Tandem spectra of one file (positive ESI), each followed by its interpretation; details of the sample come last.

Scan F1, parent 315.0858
strong (>30%): 273.0752 [C15H13O5+]
medium (5-30%): 149.0594 [C9H9O2+] 69.0698 [C5H9+] 81.0698 [C6H9+] 57.0701 95.0854 109.1012 274.0792 216.1231 83.0853 177.0881 93.0696 [C7H9+] 71.0856 145.0999
Result: [M+H]+ of C17H14O6, probably Pisatin, COc1ccc2c(c1)OCC1(O)c3cc4c(cc3OC21)OCO4. It comes off at 0.2 min.
Chance of each structure for C17H14O6 [M+H]+: Pisatin, COc1ccc2c(c1)OCC1(O)c3cc4c(cc3OC21)OCO4 (0.78); COC1Oc2cc(O)ccc2C2Oc3cc4c(cc3C12)OCO4 (0.04); something else (0.18)

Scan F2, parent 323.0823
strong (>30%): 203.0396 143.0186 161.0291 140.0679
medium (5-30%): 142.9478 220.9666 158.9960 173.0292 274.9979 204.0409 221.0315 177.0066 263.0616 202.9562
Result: Mass differences fit C6H10O5 to 161.0291, C6H12O6 to 143.0186. No confident formula. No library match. It comes off at 0.3 min.

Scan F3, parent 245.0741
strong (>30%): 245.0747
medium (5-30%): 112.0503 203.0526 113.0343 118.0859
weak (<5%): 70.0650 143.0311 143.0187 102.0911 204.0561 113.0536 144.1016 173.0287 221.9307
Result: Fragments with one fitting formula: 118.0859 C5H12NO2+, 112.0503 C4H6N3O+. No confident formula. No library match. It comes off at 0.3 min.

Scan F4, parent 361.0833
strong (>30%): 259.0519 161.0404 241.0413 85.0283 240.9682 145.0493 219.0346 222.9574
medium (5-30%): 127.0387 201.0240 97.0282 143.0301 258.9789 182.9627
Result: Fragments with one fitting formula: 145.0493 C6H9O4+, 127.0387 C6H7O3+, 97.0282 C5H5O2+, 85.0283 C4H5O2+. No confident formula. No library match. It comes off at 0.3 min.

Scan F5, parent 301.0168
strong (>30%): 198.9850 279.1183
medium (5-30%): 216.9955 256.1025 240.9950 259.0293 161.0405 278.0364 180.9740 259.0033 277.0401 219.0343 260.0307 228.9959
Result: Mass differences fit C2H4O2 to 240.9950. No confident formula. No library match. It comes off at 0.3 min.

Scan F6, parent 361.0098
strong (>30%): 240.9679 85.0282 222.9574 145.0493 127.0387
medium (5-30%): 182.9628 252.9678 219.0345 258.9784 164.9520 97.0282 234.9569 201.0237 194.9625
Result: Fragments with one fitting formula: 145.0493 C6H9O4+, 127.0387 C6H7O3+, 97.0282 C5H5O2+, 85.0282 C4H5O2+. No confident formula. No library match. It comes off at 0.3 min.

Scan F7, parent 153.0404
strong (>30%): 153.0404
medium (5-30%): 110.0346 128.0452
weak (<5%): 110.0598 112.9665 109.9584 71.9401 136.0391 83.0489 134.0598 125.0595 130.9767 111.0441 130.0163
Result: Ion C5H5N4O2+, likely [M+H]+ of C5H4N4O2; structure open. It comes off at 0.4 min.

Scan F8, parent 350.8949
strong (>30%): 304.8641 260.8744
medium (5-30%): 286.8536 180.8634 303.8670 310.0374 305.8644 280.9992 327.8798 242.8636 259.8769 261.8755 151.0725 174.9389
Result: Reads as inorganic or metal-containing ion. It comes off at 1.0 min.

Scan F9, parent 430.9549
strong (>30%): 134.0598 [C8H8NO+]
medium (5-30%): 231.0760 [C12H11N2O3+] 158.0597 [C10H8NO+] 384.9504 [C15H12BrCl2N2O+] 203.0814 [C11H11N2O2+] 107.0489 [C7H7O+] 173.0706 [C10H9N2O+] 214.1070 135.0633 175.0864 [C10H11N2O+] 106.0649 [C7H8N+] 176.0703 [C10H10NO2+] 163.0862 [C9H11N2O+] 122.0598 [C7H8NO+]
Result: Ion formula probably C16H14BrCl2N2O3+. It comes off at 1.0 min.

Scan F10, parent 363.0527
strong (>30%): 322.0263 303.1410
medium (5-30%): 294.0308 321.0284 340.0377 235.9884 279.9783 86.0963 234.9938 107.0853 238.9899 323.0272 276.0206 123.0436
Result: Fragments with one fitting formula: 123.0436 C7H7O2+, 107.0853 C8H11+, 86.0963 C5H12N+. No confident formula. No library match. It comes off at 1.1 min.

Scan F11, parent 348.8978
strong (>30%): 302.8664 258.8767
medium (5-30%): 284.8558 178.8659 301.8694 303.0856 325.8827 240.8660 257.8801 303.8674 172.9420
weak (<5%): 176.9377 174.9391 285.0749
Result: Reads as inorganic or metal-containing ion. It comes off at 1.1 min.

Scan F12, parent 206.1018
strong (>30%): 170.0808 [C8H12NO3+] 188.0339 188.0701
medium (5-30%): 146.0597 189.0176 188.0910 [C8H14NO4+] 97.0647 [C6H9O+] 86.0963 [C5H12N+] 135.0437 [C8H7O2+] 143.0729 147.0804 136.0755 189.0724 81.0697 [C6H9+]
Result: Ion C8H16NO5+, likely [M+H]+ of C8H15NO5; structure open. It comes off at 1.1 min.

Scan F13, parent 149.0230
strong (>30%): 149.0230 [precursor]
medium (5-30%): 121.0281 [C7H5O2+]
weak (<5%): 121.0645 65.0386 [C5H5+] 59.0492 93.0333 [C6H5O+] 93.0696 73.0647 103.0539 111.0436 107.0489 131.0488 122.0598 122.0314
Result: Composition C8H5O3+; not identified further. This scan alone may not settle the call. It comes off at 1.5 min.

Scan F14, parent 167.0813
strong (>30%): 167.0814 [precursor] 84.9595 139.0863 [C7H11N2O+] 121.0758 [C7H9N2+] 123.0914 [C7H11N2+]
medium (5-30%): 102.9701 149.0959 107.0853 121.1008 120.9806 93.0697 [C7H9+] 121.0648 149.0706 [C8H9N2O+] 149.0231
Result: Ion C8H11N2O2+, likely [M+H]+ of C8H10N2O2; structure open. It comes off at 1.7 min.

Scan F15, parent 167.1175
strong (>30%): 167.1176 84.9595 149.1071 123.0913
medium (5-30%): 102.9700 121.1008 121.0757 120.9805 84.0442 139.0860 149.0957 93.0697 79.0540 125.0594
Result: Ion C9H15N2O+, likely [M+H]+ of C9H14N2O; structure open. It comes off at 1.8 min.

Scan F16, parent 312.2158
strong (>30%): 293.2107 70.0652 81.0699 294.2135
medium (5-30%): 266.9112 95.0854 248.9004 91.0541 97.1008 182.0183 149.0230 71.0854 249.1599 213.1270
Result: Ion formula probably C17H30NO4+. It comes off at 1.9 min.

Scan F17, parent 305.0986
strong (>30%): 305.0971 [precursor] 113.0594 [C6H9O2+]
medium (5-30%): 274.9975 260.0946 114.0628 165.0653
weak (<5%): 69.0334 [C4H5O+] 287.1626 288.0876 136.0390 255.0157 192.0312 277.1200 165.0536
Result: Ion formula probably C14H18NaO6+. Another ion of the same compound would help confirm this. It comes off at 1.9 min.

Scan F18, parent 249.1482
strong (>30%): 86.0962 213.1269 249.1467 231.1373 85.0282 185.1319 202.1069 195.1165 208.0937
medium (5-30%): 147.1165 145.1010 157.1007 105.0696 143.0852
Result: Mass differences fit H2O to 231.1373, 2 H2O to 213.1269, 3 H2O to 195.1165, CH2O2 + H2O to 185.1319. Fragments with one fitting formula: 157.1007 C12H13+, 147.1165 C11H15+, 145.1010 C11H13+, 143.0852 C11H11+, 105.0696 C8H9+, 86.0962 C5H12N+, 85.0282 C4H5O2+. Often a marker: 86.0962 (leucine or isoleucine immonium); isomers are possible. No confident formula. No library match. It comes off at 2.0 min.

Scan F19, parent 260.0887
strong (>30%): 260.0896 [precursor] 231.0647 177.0907 [C11H13O2+]
medium (5-30%): 205.0857 [C12H13O3+] 135.0802 [C9H11O+] 163.0752 [C10H11O2+] 217.0856 195.1011 [C11H15O3+] 203.0696 [C12H11O3+] 219.0640 [C12H11O4+] 191.0701 [C11H11O3+] 120.0805 [C8H10N+] 243.0645 187.0749 [C12H11O2+]
Result: Ion formula probably C12H15NNaO4+. This scan alone may not settle the call. It comes off at 2.0 min.
Chance of each structure for C12H15NO4 [M+Na]+: 2-[(4-propoxybenzoyl)amino]acetic acid, CCCOc1ccc(C(=O)NCC(=O)O)cc1 (0.06); CCOC(=O)CNC(=O)c1ccc(OC)cc1 (0.06); 2-[(4-propan-2-yloxybenzoyl)amino]acetic acid, CC(C)Oc1ccc(C(=O)NCC(=O)O)cc1 (0.03); something else (0.85)

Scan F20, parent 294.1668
strong (>30%): 127.0724 [C5H12NaO2+]
medium (5-30%): 294.1673 [precursor] 168.1015 [C9H14NO2+] 136.0755 [C8H10NO+]
weak (<5%): 258.0837 248.1639 139.0724 257.0801 276.0958 97.0645 225.0421 128.0775
Result: Ion C14H25NNaO4+, likely [M+Na]+ of C14H25NO4; structure open. Another ion of the same compound would help confirm this. It comes off at 2.2 min.

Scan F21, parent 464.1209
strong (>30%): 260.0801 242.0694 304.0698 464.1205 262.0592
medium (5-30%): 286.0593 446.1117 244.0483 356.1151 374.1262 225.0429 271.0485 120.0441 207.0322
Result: Mass differences fit H2O to 446.1117. Formula candidates: C18H26NO11S+ (score 0.48, explains 92%). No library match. It comes off at 2.2 min.

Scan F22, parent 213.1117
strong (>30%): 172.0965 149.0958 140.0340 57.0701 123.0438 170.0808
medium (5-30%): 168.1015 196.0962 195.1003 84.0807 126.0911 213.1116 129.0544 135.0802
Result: Mass differences fit H2O to 195.1003, CH2O2 + H2O to 149.0958. Fragments with one fitting formula: 172.0965 C8H14NO3+, 170.0808 C8H12NO3+, 149.0958 C10H13O+, 140.0340 C6H6NO3+, 135.0802 C9H11O+, 129.0544 C6H9O3+, 123.0438 C7H7O2+, 84.0807 C5H10N+, 57.0701 C4H9+. Often a marker: 84.0807 (lysine or pipecolate immonium); isomers are possible. No confident formula. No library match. It comes off at 2.2 min.

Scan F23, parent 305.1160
strong (>30%): 305.1156 [precursor] 113.0594 [C6H9O2+]
medium (5-30%): 287.1054 [C12H19N2O4S+]
weak (<5%): 263.1053 [C10H19N2O4S+] 114.0628 249.0534 [C8H13N2O5S+] 274.9979 260.0939 [C11H18NO4S+] 245.0955 [C10H17N2O3S+] 126.0216 [C2H8NO3S+] 207.0431 [C6H11N2O4S+] 287.1620 69.0334 246.0789
Result: Ion formula probably C12H21N2O5S+. It comes off at 2.4 min.

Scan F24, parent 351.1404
strong (>30%): 351.1406 [precursor]
medium (5-30%): 333.1301 [C16H22NaO6+]
weak (<5%): 268.0262 121.0646 [C8H9O+] 334.1311 286.0365 211.9633 247.9843 267.9901 309.0507 95.0491 [C6H7O+] 229.9745 81.0333 [C5H5O+] 269.0304
Result: Ion C16H24NaO7+, likely [M+Na]+ of C16H24O7; structure open. It comes off at 2.5 min.

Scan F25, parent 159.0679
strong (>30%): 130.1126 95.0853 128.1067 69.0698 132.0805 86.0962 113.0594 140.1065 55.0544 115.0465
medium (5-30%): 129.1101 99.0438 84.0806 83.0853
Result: Fragments with one fitting formula: 95.0853 C7H11+, 84.0806 C5H10N+, 83.0853 C6H11+, 69.0698 C5H9+, 55.0544 C4H7+. Often a marker: 84.0806 (lysine or pipecolate immonium); isomers are possible. No confident formula. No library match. It comes off at 2.5 min.

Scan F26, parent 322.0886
strong (>30%): 143.0312 [C4H8NaO4+] 322.0892 [precursor] 202.0471 [C9H9NNaO3+] 258.0643
medium (5-30%): 84.9595 276.0746 249.1228 274.9979 286.0677 123.0790 94.0286 [C5H4NO+] 272.0815 86.0962 [C5H12N+] 122.0710
Result: Ion C13H17NNaO7+, likely [M+Na]+ of C13H17NO7; structure open. This scan alone may not settle the call. It comes off at 2.6 min.
Chance of each structure for C13H17NO7 [M+Na]+: O=CC(Nc1ccc(C(=O)O)cc1)C(O)C(O)C(O)CO (in silico) (0.14); N-(4-carboxyphenyl)hexopyranosylamine, O=C(O)c1ccc(NC2OC(CO)C(O)C(O)C2O)cc1 (0.06); O=C(O)c1cccc(NC2OC(CO)C(O)C(O)C2O)c1 (0.05); something else (0.75)

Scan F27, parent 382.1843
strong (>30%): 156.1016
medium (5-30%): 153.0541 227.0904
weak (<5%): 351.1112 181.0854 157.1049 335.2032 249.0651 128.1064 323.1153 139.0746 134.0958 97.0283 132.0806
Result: Formula candidates: C19H28NO7+ (score 0.52, explains 71%). Assuming C19H28NO7+: assigned ions: 227.0904 C11H15O5+, 181.0854 C10H13O3+, 156.1016 C8H14NO2+, 153.0541 C8H9O3+. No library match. It comes off at 2.6 min.

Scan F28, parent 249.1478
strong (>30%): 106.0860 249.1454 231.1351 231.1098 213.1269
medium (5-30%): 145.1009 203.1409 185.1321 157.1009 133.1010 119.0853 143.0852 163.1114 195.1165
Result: Ion C15H21O3+, likely [M+H]+ of C15H20O3; structure open. It comes off at 2.6 min.

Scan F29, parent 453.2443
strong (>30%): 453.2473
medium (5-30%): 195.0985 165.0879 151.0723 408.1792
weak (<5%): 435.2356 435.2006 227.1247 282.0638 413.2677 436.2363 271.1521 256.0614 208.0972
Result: Formula candidates: C22H38NaO8+ (score 0.61, explains 53%). The first would be C22H38O8 as [M+Na]+. Assuming C22H38NaO8+: fragments: 435.2356 C22H36NaO7+, 227.1247 C10H20NaO4+, 195.0985 C9H16NaO3+, 165.0879 C8H14NaO2+, 151.0723 C7H12NaO2+. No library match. It comes off at 2.8 min.

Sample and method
Sample origin: Alternaria
Acquired on: Q Exactive
Study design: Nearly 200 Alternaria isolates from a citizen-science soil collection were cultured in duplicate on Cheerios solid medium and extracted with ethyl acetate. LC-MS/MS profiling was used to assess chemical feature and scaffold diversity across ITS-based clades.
Material: fungal culture extract
Extract: ethyl acetate
Method: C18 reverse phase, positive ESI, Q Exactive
Time: 3 weeks
Study: Chemical and Genetic Fungal Diversity
Tags: LCMS, ALTERNARIA
